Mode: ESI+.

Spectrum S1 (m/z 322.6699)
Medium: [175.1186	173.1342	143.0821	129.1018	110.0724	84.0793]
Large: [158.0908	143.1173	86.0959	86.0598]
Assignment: Small ions: 86.0959 C5H12N+, 86.0598 C4H8NO+. Possible markers: 86.0959 (leucine or isoleucine immonium). Eluted at 1.4 min.

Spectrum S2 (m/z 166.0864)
Small: [124.0804	121.0883	119.0707	93.0678	91.0535 [C7H7+ benzyl/tropylium]	90.9460	77.0399]
Large: [120.0803 [C8H10N+ phenylalanine immonium]	103.0550 [C8H7+ loss of CH5NO2]	84.9598]
Assignment: Likely Phenylalanine, NC(Cc1ccccc1)C(=O)O (C9H11NO2, [M+H]+). Estimated probability 0.87. Eluted at 1.7 min.
Possible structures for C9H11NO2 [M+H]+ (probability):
Phenylalanine, NC(Cc1ccccc1)C(=O)O, p=0.87
not listed, p=0.13

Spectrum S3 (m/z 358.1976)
Medium: [143.1183 [C7H15N2O+]	110.0730]
Large: [189.0870 [C7H13N2O4+]	183.1491 [C10H19N2O+]	181.0981 [C9H13N2O2+]	129.1017 [C6H13N2O+]	86.0960 [C5H12N+]	86.0598 [C4H8NO+]	84.0794	84.0446 [C4H6NO+]]
Assignment: Best ion formula, uncertain: C16H28N3O6+. This scan alone may not settle the call. Estimated probability 0.84. Eluted at 1.3 min.

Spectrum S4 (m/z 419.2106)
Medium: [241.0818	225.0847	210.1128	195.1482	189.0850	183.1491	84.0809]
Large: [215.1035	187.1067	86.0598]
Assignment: Small ions: 86.0598 C4H8NO+, 84.0809 C5H10N+. Possible markers: 84.0809 (lysine or pipecolate immonium). Eluted at 1.3 min.

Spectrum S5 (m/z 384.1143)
Medium: [215.1393	206.0675 [C8H8N5O2+]	188.0557	162.0772 [C7H8N5+]	147.0438 [C9H7O2+]	129.0640	120.0811 [C8H10N+]]
Large: [252.0737 [C9H10N5O4+]	136.0753 [C8H10NO+]	129.1016 [C6H13N2O+]]
Assignment: Likely S-N6-succinyladenosine, O=C(O)CC(Nc1ncnc2c1ncn2C1OC(CO)C(O)C1O)C(=O)O (C14H17N5O8, [M+H]+). Likely class: Purine nucleosides. Estimated probability 0.78. Eluted at 1.6 min.
Possible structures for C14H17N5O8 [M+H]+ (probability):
S-N6-succinyladenosine, O=C(O)CC(Nc1ncnc2c1ncn2C1OC(CO)C(O)C1O)C(=O)O, p=0.78
not listed, p=0.22

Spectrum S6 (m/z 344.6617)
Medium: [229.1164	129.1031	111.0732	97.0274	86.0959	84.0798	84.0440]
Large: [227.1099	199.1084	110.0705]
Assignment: Small ions: 129.1031 C6H13N2O+, 110.0705 C5H8N3+, 86.0959 C5H12N+, 84.0798 C5H10N+, 84.0440 C4H6NO+. Possible markers: 110.0705 (histidine immonium). Eluted at 1.6 min.

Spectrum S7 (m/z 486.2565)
Medium: [451.1786	242.1451 [C6H20N5O5+]	208.1005 [C14H12N2+•]	157.0960	153.1099	102.0523	84.0804 [C5H10N+]]
Large: [245.1118	187.1083 [C8H15N2O3+]	86.0953]
Assignment: Best ion formula, uncertain: C21H36N5O8+. Estimated probability 0.58. Eluted at 1.5 min.

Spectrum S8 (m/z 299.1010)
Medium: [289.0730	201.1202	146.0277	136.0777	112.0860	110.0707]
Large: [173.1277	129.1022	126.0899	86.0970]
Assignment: Small ions: 112.0860 C5H10N3+, 110.0707 C5H8N3+, 86.0970 C5H12N+. Possible markers: 110.0707 (histidine immonium), 86.0970 (leucine or isoleucine immonium). Eluted at 1.4 min.

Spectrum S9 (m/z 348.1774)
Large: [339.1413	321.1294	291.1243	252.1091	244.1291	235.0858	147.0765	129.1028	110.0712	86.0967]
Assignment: Small ions: 147.0765 C5H11N2O3+, 129.1028 C6H13N2O+, 86.0967 C5H12N+. Possible markers: 86.0967 (leucine or isoleucine immonium). Eluted at 1.6 min.

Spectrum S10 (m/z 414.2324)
Medium: [286.1546 [C16H20N3O2+]	143.1162	129.1001	112.0878 [C5H10N3+]	86.0971 [C5H12N+]]
Large: [187.1078 [C8H15N2O3+]	155.0812 [C7H11N2O2+]	147.0760 [C5H11N2O3+]	130.0490 [C5H8NO3+]	127.0865 [C6H11N2O+]]
Assignment: Best ion formula, uncertain: C18H32N5O6+. This scan alone may not settle the call. Estimated probability 0.73. Eluted at 1.6 min.

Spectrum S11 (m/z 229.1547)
Medium: [182.0279	129.1020 [C6H13N2O+]	116.0713 [C5H10NO2+]	100.0206	83.0614]
Large: [229.1540 [C11H21N2O3+ precursor]	110.0719	86.0963 [C5H12N+]	84.0808 [C5H10N+]	84.0448 [C4H6NO+]]
Assignment: C11H21N2O3+; most likely C11H20N2O3 as [M+H]+. No structure assigned. Estimated probability 0.79. Eluted at 1.3 min.

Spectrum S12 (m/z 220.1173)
Medium: [175.0898	157.0749	132.0450 [C8H6NO+ loss of CH12O4]	130.0665	103.0537 [C8H7+]	98.0246 [C4H4NO2+]]
Large: [158.0608	120.0801 [C8H10N+]	110.0717	84.0790]
Assignment: The ion is C9H18NO5+. This scan alone may not settle the call. Estimated probability 0.95. Eluted at 1.3 min.

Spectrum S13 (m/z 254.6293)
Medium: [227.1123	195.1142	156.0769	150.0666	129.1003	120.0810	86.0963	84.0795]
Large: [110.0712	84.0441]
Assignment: Not annotated. Eluted at 1.4 min.

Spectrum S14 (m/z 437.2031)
Medium: [357.1486	354.1823	280.1208 [C17H16N2O2+•]	229.1236 [C15H17O2+]	209.0905	207.1113	155.0798	139.0907]
Large: [203.1022 [C8H15N2O4+]	136.0750 [C8H10NO+]]
Assignment: C20H29N4O7+; most likely C20H28N4O7 as [M+H]+. No structure assigned. Estimated probability 0.75. Eluted at 1.4 min.
Possible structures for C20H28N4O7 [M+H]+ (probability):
CC(N)C(=O)NC(Cc1ccc(O)cc1)C(=O)N1CCCC1C(=O)NC(CO)C(=O)O (in silico), p=0.06
CC(NC(=O)C1CC(O)CN1C(=O)C(C)NC(=O)C(N)Cc1ccc(O)cc1)C(=O)O (in silico), p=0.04
CC(N)C(=O)NC(Cc1ccc(O)cc1)C(=O)NC(CO)C(=O)N1CCCC1C(=O)O (in silico), p=0.03
not listed, p=0.87

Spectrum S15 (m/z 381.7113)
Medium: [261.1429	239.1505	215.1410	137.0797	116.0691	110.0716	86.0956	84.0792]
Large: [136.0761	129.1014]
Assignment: Small ions: 136.0761 C8H10NO+, 86.0956 C5H12N+. Possible markers: 136.0761 (tyrosine immonium), 86.0956 (leucine or isoleucine immonium). Eluted at 1.5 min.

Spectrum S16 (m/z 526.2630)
Medium: [526.2611 [C22H36N7O8+ precursor]	508.2539 [C22H34N7O7+ loss of H2O]	470.2198	409.2147	341.2210	217.1163	209.0972 [C15H13O+]	86.0955 [C5H12N+]]
Large: [227.1139	110.0711 [C5H8N3+]]
Assignment: [M+H]+ of C22H35N7O8; a weak lead is CC(C)CC(NC(=O)CNC(=O)C(N)CCC(=O)O)C(=O)NC(Cc1cnc[nH]1)C(=O)NC(C)C(=O)O or something close to it. Likely class: Polypeptides. Estimated probability 0.50. Eluted at 1.4 min.
Possible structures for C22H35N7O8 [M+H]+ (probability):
CC(C)CC(NC(=O)CNC(=O)C(N)CCC(=O)O)C(=O)NC(Cc1cnc[nH]1)C(=O)NC(C)C(=O)O, p=0.13
not listed, p=0.87

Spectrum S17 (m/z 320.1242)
Medium: [170.0595 [C11H8NO+]	129.1019 [C6H13N2O+]	116.0707 [C5H10NO2+]	86.0960 [C5H12N+]	84.0457]
Large: [159.0908 [C10H11N2+]	144.0807 [C10H10N+]	132.0814 [C9H10N+]	110.0716 [C5H8N3+]	84.0805 [C5H10N+]]
Assignment: [M+H]+ of C15H17N3O5; probably Tryptophyl-Aspartate, NC(Cc1c[nH]c2ccccc12)C(=O)NC(CC(=O)O)C(=O)O or a near isomer. Estimated probability 0.71. Eluted at 1.6 min.
Possible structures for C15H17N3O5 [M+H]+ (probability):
Tryptophyl-Aspartate, NC(Cc1c[nH]c2ccccc12)C(=O)NC(CC(=O)O)C(=O)O, p=0.71
not listed, p=0.29

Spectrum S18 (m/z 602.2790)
Medium: [431.2483	285.1195	147.0737	86.0956 [C5H12N+]]
Large: [456.2119	430.2330	284.1713	260.1664	171.0778	86.0602 [C4H8NO+]]
Assignment: C24H40N7O11+; most likely C24H39N7O11 as [M+H]+. No structure assigned. This scan alone may not settle the call. Estimated probability 0.88. Eluted at 1.5 min.

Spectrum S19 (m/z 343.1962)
Medium: [229.1190 [C10H17N2O4+]	129.1015 [C6H13N2O+]	102.0557 [C4H8NO2+]]
Large: [244.1278 [C10H18N3O4+ loss of C5H9NO]	227.1028 [C10H15N2O4+]	201.1224 [C9H17N2O3+]	187.1073 [C8H15N2O3+]	155.0823 [C7H11N2O2+]	116.0701 [C5H10NO2+]	86.0970 [C5H12N+]]
Assignment: C15H27N4O5+; most likely C15H26N4O5 as [M+H]+. No structure assigned. Estimated probability 0.74. Eluted at 1.3 min.

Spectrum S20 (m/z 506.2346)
Medium: [227.1059 [C15H15O2+]]
Large: [327.1565 [C15H23N2O6+]	307.1243	280.1351	279.1330 [C14H19N2O4+]	216.1244 [C13H16N2O+•]	180.1000	150.0890	120.0827	84.0803 [C5H10N+]]
Assignment: Best ion formula, uncertain: C21H36N3O11+. Estimated probability 0.88. Eluted at 1.3 min.
Possible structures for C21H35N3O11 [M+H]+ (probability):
CC(C)C(NCC(=O)C(O)C(O)C(O)CO)C(=O)NC(CCC(=O)O)C(=O)N1CCCC1C(=O)O (in silico), p=0.13
not listed, p=0.87

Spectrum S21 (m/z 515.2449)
Medium: [241.0822	197.1291 [C10H17N2O2+]	186.1204	141.1019 [C7H13N2O+]	130.0480]
Large: [302.1330	259.0890 [C5H15N4O8+]	215.1409 [C13H17N3+•]	155.0788	102.0551 [C4H8NO2+]]
Assignment: Best ion formula, uncertain: C21H35N6O9+. Estimated probability 0.53. Eluted at 1.6 min.

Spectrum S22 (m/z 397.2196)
Medium: [233.1509	175.1230 [C11H15N2+]	120.0772 [C3H10N3O2+]]
Large: [227.1120	129.1024 [C6H13N2O+]	127.0848	110.0700	86.0952	84.0807 [C5H10N+]	84.0445 [C4H6NO+]]
Assignment: Best ion formula, uncertain: C17H29N6O5+. This scan alone may not settle the call. Estimated probability 0.71. Eluted at 1.5 min.

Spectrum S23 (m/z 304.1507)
Medium: [245.1286	184.0063	132.1017 [C6H14NO2+]	127.0511 [C5H7N2O2+]	110.0708 [C5H8N3+]]
Large: [159.1144	145.0603 [C5H9N2O3+]	143.1189	86.0962 [C5H12N+]	84.0805 [C5H10N+]]
Assignment: Best ion formula, uncertain: C12H22N3O6+. Estimated probability 0.53. Eluted at 1.7 min.
Possible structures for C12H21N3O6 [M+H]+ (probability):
Asp-Gly-Leu, CC(C)CC(NC(=O)CNC(=O)C(N)CC(=O)O)C(=O)O, p=0.15
Asp-Gly-Ile, CCC(C)C(NC(=O)CNC(=O)C(N)CC(=O)O)C(=O)O, p=0.09
Gly-Asp-Ile, CCC(C)C(NC(=O)C(CC(=O)O)NC(=O)CN)C(=O)O, p=0.07
Gly-Asp-Leu, CC(C)CC(NC(=O)C(CC(=O)O)NC(=O)CN)C(=O)O, p=0.03
not listed, p=0.66

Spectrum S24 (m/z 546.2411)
Medium: [333.1509 [C10H25N2O10+]	185.0936 [C11H11N3+•]	157.0955	148.0626 [C6H6N5+]	129.1012	110.0693	84.0822]
Large: [332.1435 [C13H22N3O7+]	235.0897	187.1070 [C8H15N2O3+]]
Assignment: Best ion formula, uncertain: C22H36N5O11+. Estimated probability 0.56. Eluted at 1.5 min.

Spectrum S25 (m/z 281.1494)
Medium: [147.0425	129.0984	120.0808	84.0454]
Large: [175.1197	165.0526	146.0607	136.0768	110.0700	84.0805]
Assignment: The ion is C14H21N2O4+. This scan alone may not settle the call. Eluted at 1.3 min.

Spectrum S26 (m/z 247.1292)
Small: [189.1220	181.0984	158.0594 [C10H8NO+ loss of H11NO4]	129.1021 [C6H13N2O+]]
Medium: [132.1006	110.0702	87.0558 [C3H7N2O+]	84.0810 [C5H10N+]]
Large: [116.0696 [C5H10NO2+]	86.0960 [C5H12N+]]
Assignment: C10H19N2O5+; most likely C10H18N2O5 as [M+H]+. No structure assigned. Estimated probability 0.80. Eluted at 1.5 min.
Possible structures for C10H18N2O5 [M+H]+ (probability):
Leu-Asp, CC(C)CC(N)C(=O)NC(CC(=O)O)C(=O)O, p=0.09
Ile-Asp, CCC(C)C(N)C(=O)NC(CC(=O)O)C(=O)O, p=0.09
beta-Aspartylleucine, CC(C)CC(NC(=O)CC(N)C(=O)O)C(=O)O, p=0.06
aspartylleucine, CC(C)CC(NC(=O)C(N)CC(=O)O)C(=O)O, p=0.05
not listed, p=0.71

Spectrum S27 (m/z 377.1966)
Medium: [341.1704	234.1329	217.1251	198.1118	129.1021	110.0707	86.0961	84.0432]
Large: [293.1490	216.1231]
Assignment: Small ions: 110.0707 C5H8N3+, 86.0961 C5H12N+. Possible markers: 86.0961 (leucine or isoleucine immonium). Eluted at 1.5 min.

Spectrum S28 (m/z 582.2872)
Medium: [582.2815 [C25H40N7O9+ precursor]	564.2907	268.1337 [C17H18NO2+]	226.1176 [C10H16N3O3+]	217.1256	171.0810 [C12H11O+]]
Large: [455.2295	454.2247 [C15H32N7O9+]	357.1763 [C15H25N4O6+]	187.1095 [C11H13N3+•]]
Assignment: Best ion formula, uncertain: C25H40N7O9+. This scan alone may not settle the call. Estimated probability 0.73. Eluted at 1.6 min.
Possible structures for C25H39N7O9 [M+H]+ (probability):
CC(N)C(=O)NCC(=O)N1CCCC1C(=O)N1CC(O)CC1C(=O)NCC(=O)N1CCCC1C(=O)NC(C)C(=O)O (in silico), p=0.10
not listed, p=0.90

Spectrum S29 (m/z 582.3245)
Medium: [465.2409	454.2314	368.1956 [C18H28N2O6+•]	357.1754	240.1341 [C11H18N3O3+]	129.0670	84.0795]
Large: [582.3222 [C26H44N7O8+ precursor]	215.1378	129.1017 [C6H13N2O+]]
Assignment: C26H44N7O8+; most likely C26H43N7O8 as [M+H]+. No structure assigned. Estimated probability 0.79. Eluted at 1.7 min.
Possible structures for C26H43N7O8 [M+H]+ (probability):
CC(C)C(NC(=O)C1CCCN1C(=O)C(CCCCN)NC(=O)C(CCC(N)=O)NC(=O)C1CCC(=O)N1)C(=O)O (in silico), p=0.14
not listed, p=0.86

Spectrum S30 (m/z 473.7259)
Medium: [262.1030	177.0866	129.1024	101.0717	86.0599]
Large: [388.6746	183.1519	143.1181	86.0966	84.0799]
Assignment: Small ions: 143.1181 C7H15N2O+, 129.1024 C6H13N2O+, 101.0717 C4H9N2O+, 86.0966 C5H12N+, 86.0599 C4H8NO+, 84.0799 C5H10N+. Possible markers: 86.0966 (leucine or isoleucine immonium), 84.0799 (lysine or pipecolate immonium). Eluted at 1.3 min.

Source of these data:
Instrument: maXis
Time: 72 h anaerobic incubation
Medium: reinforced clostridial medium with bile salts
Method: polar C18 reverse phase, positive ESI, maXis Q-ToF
Strain: Bacteroides ovatus 3_8_47FAA
Extract: methanol
Run type: medium control
Title: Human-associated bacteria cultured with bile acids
